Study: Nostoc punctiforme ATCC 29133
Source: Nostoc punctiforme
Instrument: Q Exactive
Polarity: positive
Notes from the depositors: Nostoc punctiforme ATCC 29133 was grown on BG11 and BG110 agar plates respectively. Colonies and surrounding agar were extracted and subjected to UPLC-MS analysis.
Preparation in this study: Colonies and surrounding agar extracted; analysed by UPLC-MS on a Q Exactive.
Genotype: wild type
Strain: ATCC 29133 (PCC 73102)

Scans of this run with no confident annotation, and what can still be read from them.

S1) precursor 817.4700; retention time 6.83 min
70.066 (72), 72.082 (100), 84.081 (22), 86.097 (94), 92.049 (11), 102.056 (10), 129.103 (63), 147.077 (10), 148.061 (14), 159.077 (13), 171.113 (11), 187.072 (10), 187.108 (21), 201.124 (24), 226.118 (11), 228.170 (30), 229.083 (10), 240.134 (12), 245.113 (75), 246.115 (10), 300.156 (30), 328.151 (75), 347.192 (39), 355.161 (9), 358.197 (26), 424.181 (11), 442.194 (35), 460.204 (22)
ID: Small ions: 159.077 C6H11N2O3+, 147.077 C5H11N2O3+, 129.103 C6H13N2O+, 92.049 C6H6N+, 86.097 C5H12N+, 84.081 C5H10N+, 72.082 C4H10N+, 70.066 C4H8N+. Commonly read as 86.097 (leucine or isoleucine immonium), 84.081 (lysine or pipecolate immonium), 70.066 (proline immonium), though other structures fit. Formula: undetermined. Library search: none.

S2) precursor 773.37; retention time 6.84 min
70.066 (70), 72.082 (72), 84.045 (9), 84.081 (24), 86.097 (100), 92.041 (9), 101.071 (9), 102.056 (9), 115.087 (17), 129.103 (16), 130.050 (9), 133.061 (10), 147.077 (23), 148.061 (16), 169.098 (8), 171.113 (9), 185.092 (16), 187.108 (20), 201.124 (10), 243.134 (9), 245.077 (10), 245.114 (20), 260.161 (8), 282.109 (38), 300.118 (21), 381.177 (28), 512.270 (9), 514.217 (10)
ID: Small ions: 148.061 C5H10NO4+, 147.077 C5H11N2O3+, 129.103 C6H13N2O+, 115.087 C5H11N2O+, 86.097 C5H12N+, 84.081 C5H10N+, 72.082 C4H10N+, 70.066 C4H8N+. Commonly read as 86.097 (leucine or isoleucine immonium), 84.081 (lysine or pipecolate immonium), 70.066 (proline immonium), though other structures fit. Formula: undetermined. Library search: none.

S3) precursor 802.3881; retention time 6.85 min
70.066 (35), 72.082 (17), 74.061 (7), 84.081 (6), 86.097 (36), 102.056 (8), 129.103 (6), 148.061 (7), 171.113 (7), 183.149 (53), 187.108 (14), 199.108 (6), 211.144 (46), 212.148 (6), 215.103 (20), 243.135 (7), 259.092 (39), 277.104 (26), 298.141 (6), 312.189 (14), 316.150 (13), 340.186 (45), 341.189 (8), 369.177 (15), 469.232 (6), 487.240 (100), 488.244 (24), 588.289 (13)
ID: Small ions: 129.103 C6H13N2O+, 102.056 C4H8NO2+, 86.097 C5H12N+, 84.081 C5H10N+, 74.061 C3H8NO+, 72.082 C4H10N+, 70.066 C4H8N+. Commonly read as 86.097 (leucine or isoleucine immonium), 70.066 (proline immonium), though other structures fit. Formula: undetermined. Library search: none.

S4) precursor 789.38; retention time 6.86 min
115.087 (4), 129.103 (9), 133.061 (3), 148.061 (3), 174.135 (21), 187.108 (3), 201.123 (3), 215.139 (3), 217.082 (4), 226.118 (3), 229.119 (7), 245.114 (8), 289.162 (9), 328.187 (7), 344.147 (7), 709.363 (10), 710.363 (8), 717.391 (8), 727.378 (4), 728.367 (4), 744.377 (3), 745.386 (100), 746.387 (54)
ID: Small ions: 174.135 C6H16N5O+, 129.103 C6H13N2O+. Formula: undetermined. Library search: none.

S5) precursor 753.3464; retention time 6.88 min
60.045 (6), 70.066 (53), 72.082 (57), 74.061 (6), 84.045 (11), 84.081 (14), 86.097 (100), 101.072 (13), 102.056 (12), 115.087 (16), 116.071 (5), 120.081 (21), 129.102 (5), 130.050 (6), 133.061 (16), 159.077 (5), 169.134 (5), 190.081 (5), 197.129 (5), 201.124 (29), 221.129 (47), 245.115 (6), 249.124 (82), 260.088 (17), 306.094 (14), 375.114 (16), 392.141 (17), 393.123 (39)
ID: Small ions: 115.087 C5H11N2O+, 102.056 C4H8NO2+, 101.072 C4H9N2O+, 86.097 C5H12N+, 84.081 C5H10N+, 84.045 C4H6NO+, 72.082 C4H10N+, 70.066 C4H8N+. Commonly read as 86.097 (leucine or isoleucine immonium), 70.066 (proline immonium), though other structures fit. Formula: undetermined. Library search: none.

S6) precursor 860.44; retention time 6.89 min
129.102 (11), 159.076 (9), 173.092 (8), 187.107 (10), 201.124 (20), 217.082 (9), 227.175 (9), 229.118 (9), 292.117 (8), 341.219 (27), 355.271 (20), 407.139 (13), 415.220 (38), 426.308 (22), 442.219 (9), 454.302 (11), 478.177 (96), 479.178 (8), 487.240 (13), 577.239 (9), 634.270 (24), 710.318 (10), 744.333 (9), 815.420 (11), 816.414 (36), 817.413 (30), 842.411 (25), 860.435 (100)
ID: Small ions: 159.076 C6H11N2O3+. Formula: undetermined. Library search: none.

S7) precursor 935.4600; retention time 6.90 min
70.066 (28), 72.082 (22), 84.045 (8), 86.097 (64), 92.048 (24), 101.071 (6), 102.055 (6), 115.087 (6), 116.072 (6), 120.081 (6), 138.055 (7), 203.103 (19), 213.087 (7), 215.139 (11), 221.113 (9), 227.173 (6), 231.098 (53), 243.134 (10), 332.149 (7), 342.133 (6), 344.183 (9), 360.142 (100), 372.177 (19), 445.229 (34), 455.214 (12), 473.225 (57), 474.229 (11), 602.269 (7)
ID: Small ions: 116.072 C5H10NO2+, 115.087 C5H11N2O+, 102.055 C4H8NO2+, 101.071 C4H9N2O+, 86.097 C5H12N+, 84.045 C4H6NO+, 72.082 C4H10N+, 70.066 C4H8N+. Commonly read as 86.097 (leucine or isoleucine immonium), 70.066 (proline immonium), though other structures fit. Formula: undetermined. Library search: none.

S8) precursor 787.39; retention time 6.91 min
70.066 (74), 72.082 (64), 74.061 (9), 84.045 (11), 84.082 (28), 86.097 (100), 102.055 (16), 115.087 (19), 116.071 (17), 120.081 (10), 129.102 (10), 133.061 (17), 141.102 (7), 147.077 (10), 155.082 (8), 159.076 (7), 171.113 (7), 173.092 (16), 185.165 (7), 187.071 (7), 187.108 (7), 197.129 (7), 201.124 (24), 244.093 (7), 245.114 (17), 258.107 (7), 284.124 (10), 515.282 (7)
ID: Small ions: 173.092 C7H13N2O3+, 116.071 C5H10NO2+, 115.087 C5H11N2O+, 102.055 C4H8NO2+, 86.097 C5H12N+, 84.082 C5H10N+, 72.082 C4H10N+, 70.066 C4H8N+. Commonly read as 86.097 (leucine or isoleucine immonium), 84.082 (lysine or pipecolate immonium), 70.066 (proline immonium), though other structures fit. Formula: undetermined. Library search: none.

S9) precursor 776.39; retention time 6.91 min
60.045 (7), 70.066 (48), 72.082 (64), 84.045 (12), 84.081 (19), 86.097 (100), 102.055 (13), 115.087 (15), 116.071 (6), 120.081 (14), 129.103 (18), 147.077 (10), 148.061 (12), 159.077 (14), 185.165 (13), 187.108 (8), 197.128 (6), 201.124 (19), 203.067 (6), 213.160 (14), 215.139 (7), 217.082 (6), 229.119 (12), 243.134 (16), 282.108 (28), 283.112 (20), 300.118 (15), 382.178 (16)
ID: Small ions: 159.077 C6H11N2O3+, 129.103 C6H13N2O+, 115.087 C5H11N2O+, 102.055 C4H8NO2+, 86.097 C5H12N+, 84.081 C5H10N+, 72.082 C4H10N+, 70.066 C4H8N+. Commonly read as 86.097 (leucine or isoleucine immonium), 84.081 (lysine or pipecolate immonium), 70.066 (proline immonium), though other structures fit. Formula: undetermined. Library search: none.

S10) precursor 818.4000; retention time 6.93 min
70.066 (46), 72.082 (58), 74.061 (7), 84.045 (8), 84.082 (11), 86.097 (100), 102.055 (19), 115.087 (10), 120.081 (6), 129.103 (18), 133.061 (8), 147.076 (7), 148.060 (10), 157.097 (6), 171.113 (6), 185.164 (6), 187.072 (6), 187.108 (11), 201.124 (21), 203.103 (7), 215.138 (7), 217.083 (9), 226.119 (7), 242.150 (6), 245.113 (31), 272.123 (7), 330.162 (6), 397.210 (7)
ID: Small ions: 129.103 C6H13N2O+, 115.087 C5H11N2O+, 102.055 C4H8NO2+, 86.097 C5H12N+, 84.082 C5H10N+, 84.045 C4H6NO+, 72.082 C4H10N+, 70.066 C4H8N+. Commonly read as 86.097 (leucine or isoleucine immonium), 70.066 (proline immonium), though other structures fit. Formula: undetermined. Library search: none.

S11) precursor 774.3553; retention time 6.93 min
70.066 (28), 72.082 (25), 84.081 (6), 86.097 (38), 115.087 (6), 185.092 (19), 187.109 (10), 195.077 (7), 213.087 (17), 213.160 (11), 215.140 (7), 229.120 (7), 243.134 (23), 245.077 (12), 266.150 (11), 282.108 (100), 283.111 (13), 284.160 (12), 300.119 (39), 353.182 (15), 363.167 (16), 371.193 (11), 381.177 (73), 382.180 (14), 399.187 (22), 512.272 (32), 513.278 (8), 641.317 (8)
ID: Small ions: 115.087 C5H11N2O+, 86.097 C5H12N+, 84.081 C5H10N+, 72.082 C4H10N+, 70.066 C4H8N+. Commonly read as 86.097 (leucine or isoleucine immonium), 70.066 (proline immonium), though other structures fit. Formula: undetermined. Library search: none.

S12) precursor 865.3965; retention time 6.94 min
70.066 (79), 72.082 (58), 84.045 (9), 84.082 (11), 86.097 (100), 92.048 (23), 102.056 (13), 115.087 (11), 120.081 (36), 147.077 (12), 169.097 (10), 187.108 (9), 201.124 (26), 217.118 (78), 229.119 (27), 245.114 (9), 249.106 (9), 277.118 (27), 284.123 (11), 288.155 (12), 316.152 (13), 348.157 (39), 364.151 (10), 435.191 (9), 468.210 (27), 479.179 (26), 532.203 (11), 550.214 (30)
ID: Small ions: 147.077 C5H11N2O3+, 115.087 C5H11N2O+, 102.056 C4H8NO2+, 86.097 C5H12N+, 84.082 C5H10N+, 84.045 C4H6NO+, 72.082 C4H10N+, 70.066 C4H8N+. Commonly read as 86.097 (leucine or isoleucine immonium), 70.066 (proline immonium), though other structures fit. Formula: undetermined. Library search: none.

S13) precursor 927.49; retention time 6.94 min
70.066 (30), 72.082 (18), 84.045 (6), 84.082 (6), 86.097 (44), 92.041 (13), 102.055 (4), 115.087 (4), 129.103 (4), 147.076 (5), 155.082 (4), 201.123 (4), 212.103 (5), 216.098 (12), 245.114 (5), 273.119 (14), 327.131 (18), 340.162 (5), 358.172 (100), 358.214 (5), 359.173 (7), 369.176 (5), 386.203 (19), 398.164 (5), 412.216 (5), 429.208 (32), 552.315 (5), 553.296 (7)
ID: Small ions: 86.097 C5H12N+, 84.082 C5H10N+, 84.045 C4H6NO+, 72.082 C4H10N+, 70.066 C4H8N+. Commonly read as 86.097 (leucine or isoleucine immonium), 70.066 (proline immonium), though other structures fit. Formula: undetermined. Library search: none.

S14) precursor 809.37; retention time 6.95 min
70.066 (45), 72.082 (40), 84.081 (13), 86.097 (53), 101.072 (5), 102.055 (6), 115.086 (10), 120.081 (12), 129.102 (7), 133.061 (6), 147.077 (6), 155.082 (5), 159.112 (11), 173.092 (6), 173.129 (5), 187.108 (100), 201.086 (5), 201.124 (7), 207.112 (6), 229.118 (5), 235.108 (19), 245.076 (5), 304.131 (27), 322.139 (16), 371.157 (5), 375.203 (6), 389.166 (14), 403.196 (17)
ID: Small ions: 173.092 C7H13N2O3+, 129.102 C6H13N2O+, 115.086 C5H11N2O+, 102.055 C4H8NO2+, 86.097 C5H12N+, 84.081 C5H10N+, 72.082 C4H10N+, 70.066 C4H8N+. Commonly read as 86.097 (leucine or isoleucine immonium), 70.066 (proline immonium), though other structures fit. Formula: undetermined. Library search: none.

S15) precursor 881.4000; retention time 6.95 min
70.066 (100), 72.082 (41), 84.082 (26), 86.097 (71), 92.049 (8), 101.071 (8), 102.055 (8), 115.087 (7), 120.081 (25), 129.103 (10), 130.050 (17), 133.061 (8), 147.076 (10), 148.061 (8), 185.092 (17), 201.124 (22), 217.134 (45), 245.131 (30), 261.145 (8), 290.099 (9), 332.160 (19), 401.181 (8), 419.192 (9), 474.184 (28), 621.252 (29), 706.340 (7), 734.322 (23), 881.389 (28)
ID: Small ions: 147.076 C5H11N2O3+, 130.050 C5H8NO3+, 129.103 C6H13N2O+, 102.055 C4H8NO2+, 86.097 C5H12N+, 84.082 C5H10N+, 72.082 C4H10N+, 70.066 C4H8N+. Commonly read as 86.097 (leucine or isoleucine immonium), 84.082 (lysine or pipecolate immonium), 70.066 (proline immonium), though other structures fit. Formula: undetermined. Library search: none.

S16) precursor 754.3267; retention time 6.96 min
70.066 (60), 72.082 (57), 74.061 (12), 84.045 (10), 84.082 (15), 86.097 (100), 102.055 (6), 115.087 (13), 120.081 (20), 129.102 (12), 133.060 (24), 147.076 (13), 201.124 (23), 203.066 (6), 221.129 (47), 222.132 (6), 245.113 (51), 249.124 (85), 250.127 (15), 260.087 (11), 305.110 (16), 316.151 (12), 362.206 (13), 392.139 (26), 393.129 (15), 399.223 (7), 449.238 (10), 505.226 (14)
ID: Small ions: 147.076 C5H11N2O3+, 115.087 C5H11N2O+, 102.055 C4H8NO2+, 86.097 C5H12N+, 84.082 C5H10N+, 84.045 C4H6NO+, 72.082 C4H10N+, 70.066 C4H8N+. Commonly read as 86.097 (leucine or isoleucine immonium), 84.082 (lysine or pipecolate immonium), 70.066 (proline immonium), though other structures fit. Formula: undetermined. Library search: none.

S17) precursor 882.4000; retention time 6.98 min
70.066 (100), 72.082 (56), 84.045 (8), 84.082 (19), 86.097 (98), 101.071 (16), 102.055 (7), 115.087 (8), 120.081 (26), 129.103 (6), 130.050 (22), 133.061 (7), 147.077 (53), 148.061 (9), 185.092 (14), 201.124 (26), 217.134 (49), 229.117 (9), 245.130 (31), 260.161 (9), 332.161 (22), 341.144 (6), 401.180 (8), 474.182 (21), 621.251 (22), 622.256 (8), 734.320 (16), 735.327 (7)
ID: Small ions: 147.077 C5H11N2O3+, 130.050 C5H8NO3+, 115.087 C5H11N2O+, 101.071 C4H9N2O+, 86.097 C5H12N+, 84.082 C5H10N+, 72.082 C4H10N+, 70.066 C4H8N+. Commonly read as 86.097 (leucine or isoleucine immonium), 84.082 (lysine or pipecolate immonium), 70.066 (proline immonium), though other structures fit. Formula: undetermined. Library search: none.

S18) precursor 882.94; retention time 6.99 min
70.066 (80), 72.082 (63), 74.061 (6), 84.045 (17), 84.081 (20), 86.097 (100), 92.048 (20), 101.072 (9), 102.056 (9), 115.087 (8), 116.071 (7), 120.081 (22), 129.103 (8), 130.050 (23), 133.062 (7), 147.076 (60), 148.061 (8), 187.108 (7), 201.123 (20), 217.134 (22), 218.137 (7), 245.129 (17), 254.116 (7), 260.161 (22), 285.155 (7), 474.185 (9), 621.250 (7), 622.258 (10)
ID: Small ions: 147.076 C5H11N2O3+, 130.050 C5H8NO3+, 102.056 C4H8NO2+, 86.097 C5H12N+, 84.081 C5H10N+, 84.045 C4H6NO+, 72.082 C4H10N+, 70.066 C4H8N+. Commonly read as 86.097 (leucine or isoleucine immonium), 84.081 (lysine or pipecolate immonium), 84.045 (glutamate or glutamine fragment), though other structures fit. Formula: undetermined. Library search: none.

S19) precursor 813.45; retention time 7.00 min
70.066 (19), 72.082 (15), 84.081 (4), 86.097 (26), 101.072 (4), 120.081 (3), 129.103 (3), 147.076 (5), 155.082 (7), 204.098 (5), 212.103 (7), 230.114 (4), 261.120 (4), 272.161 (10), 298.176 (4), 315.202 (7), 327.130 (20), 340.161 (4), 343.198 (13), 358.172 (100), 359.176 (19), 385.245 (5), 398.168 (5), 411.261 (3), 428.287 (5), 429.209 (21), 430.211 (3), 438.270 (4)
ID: Small ions: 147.076 C5H11N2O3+, 86.097 C5H12N+, 72.082 C4H10N+, 70.066 C4H8N+. Commonly read as 86.097 (leucine or isoleucine immonium), 70.066 (proline immonium), though other structures fit. Formula: undetermined. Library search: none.
